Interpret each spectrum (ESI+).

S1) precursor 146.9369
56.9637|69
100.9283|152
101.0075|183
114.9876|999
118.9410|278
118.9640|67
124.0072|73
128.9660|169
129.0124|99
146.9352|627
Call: Likely inorganic or metal-containing ion. Confidence 0.80. Retention 0.3 min.

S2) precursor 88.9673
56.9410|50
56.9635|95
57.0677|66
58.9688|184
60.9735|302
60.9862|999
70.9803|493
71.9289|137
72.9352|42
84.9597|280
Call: Likely inorganic or metal-containing ion. Confidence 0.80. Retention 0.3 min.

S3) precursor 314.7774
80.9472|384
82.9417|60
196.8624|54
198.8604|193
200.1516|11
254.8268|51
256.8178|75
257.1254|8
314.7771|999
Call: Likely inorganic or metal-containing ion. Confidence 0.80. Retention 1.2 min.

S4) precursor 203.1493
70.0658|747 = C4H8N+ loss of C4H11N3O2
88.0885|505
116.0697|778 = C5H10NO2+ loss of C3H9N3
124.9402|100
126.0996|158
142.9470|102
158.0926|314 = C6H12N3O2+ loss of C2H7N
158.1271|188 = C7H16N3O+ loss of CH3NO
164.9290|999
203.1495|691 = precursor
Call: Ion C8H19N4O2+, likely [M+H]+ of C8H18N4O2; structure open. Likely class: Carboxylic acids and derivatives. Confidence 0.89. Retention 1.4 min.
Candidates for C8H18N4O2 [M+H]+, with the chance of each: Symmetric dimethylarginine, CN=C(NC)NCCCC(N)C(=O)O (0.14); N,N-dimethylarginine, [H]N=C(NCCCC(N)C(=O)O)N(C)C (0.14); CCNC(N)=NCCCC(N)C(=O)O (0.11); other (0.61)

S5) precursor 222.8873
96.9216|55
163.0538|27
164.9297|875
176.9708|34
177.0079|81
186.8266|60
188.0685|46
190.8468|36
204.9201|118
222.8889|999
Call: Likely inorganic or metal-containing ion. Confidence 0.80. Retention 1.7 min.

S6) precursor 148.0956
60.0438|260 = C2H6NO+ loss of C4H8O2
69.9823|186
74.0235|999 = C2H4NO2+ loss of C4H10O
74.0553|25
80.9463|41
84.0420|104
84.9590|130
102.9431|61
113.0569|87
130.0818|53
Call: Ion formula C6H14NO3+; adduct and structure open. This scan alone may not settle the call. Confidence 0.93. Retention 1.8 min.

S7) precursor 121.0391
66.0325|160 = C4H4N+ loss of C2HNO
72.9886|25
84.9604|128
93.0109|28
93.0442|842 = C5H5N2+ loss of CO
93.0809|17
121.0388|999 = precursor
Call: Ion C6H5N2O+, likely [M+H]+ of C6H4N2O; structure open. Confidence 0.72. Retention 2.1 min.

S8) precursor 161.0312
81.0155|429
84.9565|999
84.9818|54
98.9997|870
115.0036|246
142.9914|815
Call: Tentative composition C6H6N2NaO2+. Another ion of the same compound would help confirm this. Some main peaks are unassigned, so the spectrum may be mixed. Retention 2.1 min.

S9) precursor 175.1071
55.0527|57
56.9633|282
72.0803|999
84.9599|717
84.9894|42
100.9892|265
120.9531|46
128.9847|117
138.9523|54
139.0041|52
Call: Ion C7H15N2O3+, likely [M+H]+ of C7H14N2O3; structure open. Some main peaks are unassigned, so the spectrum may be mixed. Retention 2.2 min.

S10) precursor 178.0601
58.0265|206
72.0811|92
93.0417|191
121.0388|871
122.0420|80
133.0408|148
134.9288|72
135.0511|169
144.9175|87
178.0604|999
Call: Ion C8H8N3O2+, likely [M+H]+ of C8H7N3O2; structure open. Retention 2.3 min.

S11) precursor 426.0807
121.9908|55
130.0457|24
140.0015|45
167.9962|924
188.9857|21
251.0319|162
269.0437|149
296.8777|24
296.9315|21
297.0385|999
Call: Likely metal adduct ion. Confidence 0.55. Retention 2.4 min.

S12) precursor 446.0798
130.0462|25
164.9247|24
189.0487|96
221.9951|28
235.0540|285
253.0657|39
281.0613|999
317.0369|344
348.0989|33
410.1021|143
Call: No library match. No formula scored well. Neutral losses: HCl to 410.1021, C5H7NO3 to 317.0369. Retention 2.5 min.

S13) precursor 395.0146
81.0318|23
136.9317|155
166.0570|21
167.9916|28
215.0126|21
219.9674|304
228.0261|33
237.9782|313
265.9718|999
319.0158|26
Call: Likely inorganic or metal-containing ion. Confidence 0.80. Retention 2.5 min.

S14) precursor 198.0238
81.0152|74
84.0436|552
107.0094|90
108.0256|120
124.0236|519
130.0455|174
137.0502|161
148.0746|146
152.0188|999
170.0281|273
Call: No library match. Ranked ion formulas (unconfirmed): C5H12NO3S2+ 0.23. Neutral losses: CO to 170.0281, CH2O2 to 152.0188, C2H2O3 to 124.0236. Retention 2.5 min.

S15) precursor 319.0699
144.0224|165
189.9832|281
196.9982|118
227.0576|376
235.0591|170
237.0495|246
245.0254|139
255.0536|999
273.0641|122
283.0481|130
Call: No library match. Ranked ion formulas (unconfirmed): C10H15N4O6S+ 0.19. Neutral losses: 2 H2O to 283.0481, CH2O2 to 273.0641, CH2O2 + H2O to 255.0536. Retention 2.5 min.

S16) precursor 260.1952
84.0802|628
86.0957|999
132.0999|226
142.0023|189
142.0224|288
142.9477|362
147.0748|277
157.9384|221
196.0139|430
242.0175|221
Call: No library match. No formula scored well. Retention 2.7 min.

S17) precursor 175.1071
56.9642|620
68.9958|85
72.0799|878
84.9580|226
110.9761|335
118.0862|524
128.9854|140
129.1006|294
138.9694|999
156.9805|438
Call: Ion C7H15N2O3+, likely [M+H]+ of C7H14N2O3; structure open. Some main peaks are unassigned, so the spectrum may be mixed. Retention 2.8 min.

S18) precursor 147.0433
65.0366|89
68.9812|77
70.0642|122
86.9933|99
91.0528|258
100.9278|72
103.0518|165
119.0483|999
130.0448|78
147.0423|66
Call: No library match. No formula scored well. Neutral losses: CO to 119.0483. Retention 2.8 min.

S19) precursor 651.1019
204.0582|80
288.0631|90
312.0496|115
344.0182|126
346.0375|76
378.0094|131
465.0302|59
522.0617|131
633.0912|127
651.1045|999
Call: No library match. No formula scored well. Neutral losses: H2O to 633.0912, C5H7NO3 to 522.0617. Retention 2.9 min.

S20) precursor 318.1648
76.0496|173
84.0450|188 = C4H6NO+
86.0965|999 = C5H12N+
87.1000|161
90.0539|163 = C3H8NO2+
132.1014|919 = C6H14NO2+ loss of C7H10N2O4
136.9268|143
164.9338|192
187.0697|476 = C7H11N2O4+ loss of C6H13NO2
272.8538|103
Call: Ion C13H24N3O6+, likely [M+H]+ of C13H23N3O6; structure open. Confidence 0.79. Retention 3.0 min.
Candidates for C13H23N3O6 [M+H]+, with the chance of each: Gly-Glu-Leu, CC(C)CC(NC(=O)C(CCC(=O)O)NC(=O)CN)C(=O)O (0.09); Ala-Asp-Ile, CCC(C)C(NC(=O)C(CC(=O)O)NC(=O)C(C)N)C(=O)O (0.07); Ala-Asp-Leu, CC(C)CC(NC(=O)C(CC(=O)O)NC(=O)C(C)N)C(=O)O (0.06); Asp-Ala-Ile, CCC(C)C(NC(=O)C(C)NC(=O)C(N)CC(=O)O)C(=O)O (0.06); Asp-Ala-Leu, CC(C)CC(NC(=O)C(C)NC(=O)C(N)CC(=O)O)C(=O)O (0.04); other (0.68)

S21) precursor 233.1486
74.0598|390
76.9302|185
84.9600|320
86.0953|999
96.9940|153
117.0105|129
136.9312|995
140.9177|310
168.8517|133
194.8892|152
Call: Ion C10H21N2O4+, likely [M+H]+ of C10H20N2O4; structure open. Some main peaks are unassigned, so the spectrum may be mixed. Retention 3.0 min.

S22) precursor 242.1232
69.0688|102 = C5H9+ loss of C4H7N5O3
110.0806|68
111.0914|82 = C6H11N2+ loss of C3H5N3O3
112.0715|109
127.0863|79 = C6H11N2O+ loss of C3H5N3O2
136.0855|94 = C7H10N3+ loss of C2H6N2O3
136.9093|76
197.1018|999 = C8H13N4O2+ loss of CH3NO
207.1107|113 = C9H13N5O+•
242.1230|530 = precursor
Call: Ion C9H16N5O3+, likely [M+H]+ of C9H15N5O3; structure open. This scan alone may not settle the call. Confidence 0.78. Retention 3.0 min.
Candidates for C9H15N5O3 [M+H]+, with the chance of each: [(4-butyl-2,5-dioxoimidazolidin-4-yl)methylideneamino]urea, CCCCC1(C=NNC(N)=O)NC(=O)NC1=O (0.16); other (0.84)

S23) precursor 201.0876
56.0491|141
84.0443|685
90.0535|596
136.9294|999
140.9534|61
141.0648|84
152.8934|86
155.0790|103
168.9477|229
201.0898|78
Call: Tentative composition C11H14NaO2+. Another ion of the same compound would help confirm this. Some main peaks are unassigned, so the spectrum may be mixed. Retention 3.1 min.

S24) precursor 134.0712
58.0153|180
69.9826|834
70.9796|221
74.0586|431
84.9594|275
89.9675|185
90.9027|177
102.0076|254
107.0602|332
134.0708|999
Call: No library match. No formula scored well. Neutral losses: HCN to 107.0602. Retention 3.2 min.

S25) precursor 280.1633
70.0650|497 = C4H8N+
77.0396|410
114.9485|434
116.0695|706 = C5H10NO2+ loss of C9H12N2O
120.0791|982 = C8H10N+ loss of C6H12N2O3
133.0967|999 = C5H13N2O2+ loss of C9H9NO
136.9293|274
189.8691|262
248.9694|504
262.1529|341 = C14H20N3O2+ loss of H2O
Call: Ion C14H22N3O3+, likely [M+H]+ of C14H21N3O3; structure open. Likely class: Carboxylic acids and derivatives. Confidence 0.82. Retention 3.3 min.
Candidates for C14H21N3O3 [M+H]+, with the chance of each: NCCCC(NC(=O)C(N)Cc1ccccc1)C(=O)O (in silico) (0.11); other (0.89)

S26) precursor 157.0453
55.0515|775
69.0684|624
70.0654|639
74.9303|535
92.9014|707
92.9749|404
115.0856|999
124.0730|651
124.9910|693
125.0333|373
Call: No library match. No formula scored well. Retention 3.4 min.

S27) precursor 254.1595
58.0639|97 = C3H8N+ loss of C8H12N4O2
120.0768|125 = C3H10N3O2+ loss of C8H10N2
121.0829|91
125.0708|112 = C6H9N2O+ loss of C5H11N3O
156.0058|187
194.1270|282 = C10H16N3O+ loss of CH4N2O
195.1124|999 = C10H15N2O2+ loss of CH5N3
204.8821|133
237.1311|103
254.1609|492 = precursor
Call: Tentatively Verpacamide A, NC(N)=NCCCC1NC(=O)C2CCCN2C1=O or a related isomer (C11H19N5O2, [M+H]+). Likely class: Carboxylic acids and derivatives. Confidence 0.54. Retention 3.7 min.
Candidates for C11H19N5O2 [M+H]+, with the chance of each: Verpacamide A, NC(N)=NCCCC1NC(=O)C2CCCN2C1=O (0.54); other (0.46)

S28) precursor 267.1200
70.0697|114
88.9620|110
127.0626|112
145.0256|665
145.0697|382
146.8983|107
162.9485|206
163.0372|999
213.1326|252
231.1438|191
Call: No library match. No formula scored well. Neutral losses: HCl to 231.1438. Retention 3.8 min.

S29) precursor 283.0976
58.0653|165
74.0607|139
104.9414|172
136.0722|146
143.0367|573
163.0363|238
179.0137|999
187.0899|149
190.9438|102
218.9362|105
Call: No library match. No formula scored well. Retention 3.8 min.

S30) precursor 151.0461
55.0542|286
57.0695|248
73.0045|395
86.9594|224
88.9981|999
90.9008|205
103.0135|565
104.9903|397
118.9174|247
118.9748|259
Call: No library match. No formula scored well. Retention 3.8 min.

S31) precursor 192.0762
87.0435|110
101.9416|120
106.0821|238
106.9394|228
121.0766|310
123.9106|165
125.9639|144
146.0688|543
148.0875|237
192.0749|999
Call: Ion C9H10N3O2+, likely [M+H]+ of C9H9N3O2; structure open. Retention 4.0 min.

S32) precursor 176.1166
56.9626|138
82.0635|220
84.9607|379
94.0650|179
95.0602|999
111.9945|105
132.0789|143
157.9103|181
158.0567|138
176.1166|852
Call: Tentative composition C10H14N3+. Retention 4.0 min.

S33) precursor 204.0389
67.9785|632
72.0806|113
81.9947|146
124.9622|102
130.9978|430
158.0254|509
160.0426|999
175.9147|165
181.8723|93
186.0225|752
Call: Tentative composition C5H12NNaO4P+. Some main peaks are unassigned, so the spectrum may be mixed. Retention 4.2 min.

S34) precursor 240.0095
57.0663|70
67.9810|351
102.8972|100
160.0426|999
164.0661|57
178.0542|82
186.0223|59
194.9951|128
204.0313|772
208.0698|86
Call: Likely metal adduct ion. Confidence 0.70. Retention 4.2 min.

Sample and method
Organism or sample type: Mus musculus
Mass spectrometer: 6545 Q-TOF LC/MS
Study design: Bronchoalveolar lavage fluid from mice with or without induced acute respiratory distress syndrome (ARDS) was profiled by untargeted LC-MS/MS. ARDS mice received sham, LPS, or engineered extracellular vesicles (IL4 or IL10) treatments, compared with healthy controls.
Sample: extract: chloroform-methanol-water (1:3:1); health: healthy; latitude and longitude as deposited: 40.00 N, 83.02 W; material: bronchoalveolar lavage fluid; treatment: no ARDS, untreated
Study: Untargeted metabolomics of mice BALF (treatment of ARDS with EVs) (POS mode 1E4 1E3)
